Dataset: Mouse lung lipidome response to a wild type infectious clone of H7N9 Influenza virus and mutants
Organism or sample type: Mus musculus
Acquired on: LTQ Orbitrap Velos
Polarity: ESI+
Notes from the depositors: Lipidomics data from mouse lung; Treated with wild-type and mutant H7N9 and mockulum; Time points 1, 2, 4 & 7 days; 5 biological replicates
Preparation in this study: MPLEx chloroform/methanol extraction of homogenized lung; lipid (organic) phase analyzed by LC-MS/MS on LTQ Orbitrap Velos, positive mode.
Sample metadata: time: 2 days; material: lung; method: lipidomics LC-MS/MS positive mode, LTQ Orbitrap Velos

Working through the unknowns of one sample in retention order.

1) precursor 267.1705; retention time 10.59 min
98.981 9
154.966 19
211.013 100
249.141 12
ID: The ion is C12H28O4P+. A better scan would help confirm this. Some main peaks are unassigned, so the spectrum may be mixed.

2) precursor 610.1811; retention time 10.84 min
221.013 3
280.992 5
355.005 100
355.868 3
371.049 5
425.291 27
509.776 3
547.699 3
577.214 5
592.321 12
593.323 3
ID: Reads as siloxane background ion. A better scan would help confirm this.

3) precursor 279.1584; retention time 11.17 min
95.085 4
109.101 4 C8H13+
123.116 2
135.117 2
149.022 100 C8H5O3+
201.045 2
261.219 5
ID: C16H23O4+; most likely C16H22O4 as [M+H]+. No structure assigned.
Chance of each structure for C16H22O4 [M+H]+: 30% Dibutyl phthalate, CCCCOC(=O)c1ccccc1C(=O)OCCCC; 7% Diisobutyl phthalate, CC(C)COC(=O)c1ccccc1C(=O)OCC(C)C; 5% MEHP, CCCCC(CC)COC(=O)c1ccccc1C(=O)O; 58% not listed

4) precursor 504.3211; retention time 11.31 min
319.108 7 C17H20O4P+
375.170 100 C21H28O4P+
431.232 64 C25H36O4P+ (loss of C4H11N)
487.294 17 C29H44O4P+ (loss of NH3)
ID: Tentative composition C29H47NO4P+.
Chance of each structure for C29H43O4P [M+NH4]+: 39% CC(C)(C)c1cc2c(c(C(C)(C)C)c1)OP(=O)(O)Oc1c(cc(C(C)(C)C)cc1C(C)(C)C)C2; 61% not listed

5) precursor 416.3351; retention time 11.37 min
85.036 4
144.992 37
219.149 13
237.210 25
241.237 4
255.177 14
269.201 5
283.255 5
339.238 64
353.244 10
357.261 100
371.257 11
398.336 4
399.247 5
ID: Tentative composition C23H46NO5+. A better scan would help confirm this.

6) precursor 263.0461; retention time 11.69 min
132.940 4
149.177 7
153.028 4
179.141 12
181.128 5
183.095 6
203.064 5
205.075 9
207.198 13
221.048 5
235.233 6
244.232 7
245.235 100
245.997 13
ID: Tentative composition C13H12O4P+. A better scan would help confirm this. Some main peaks are unassigned, so the spectrum may be mixed.

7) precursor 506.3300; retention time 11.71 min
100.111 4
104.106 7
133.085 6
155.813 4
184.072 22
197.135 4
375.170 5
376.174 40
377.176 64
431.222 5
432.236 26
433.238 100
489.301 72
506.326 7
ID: Fragments with one fitting formula: 104.106 C5H14NO+.

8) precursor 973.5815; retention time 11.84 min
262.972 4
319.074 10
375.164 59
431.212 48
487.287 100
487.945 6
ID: Tentative composition C58H87O8P2+. A better scan would help confirm this.
Chance of each structure for C29H43O4P [2M+H]+: 30% CC(C)(C)c1cc2c(c(C(C)(C)C)c1)OP(=O)(O)Oc1c(cc(C(C)(C)C)cc1C(C)(C)C)C2; 70% not listed
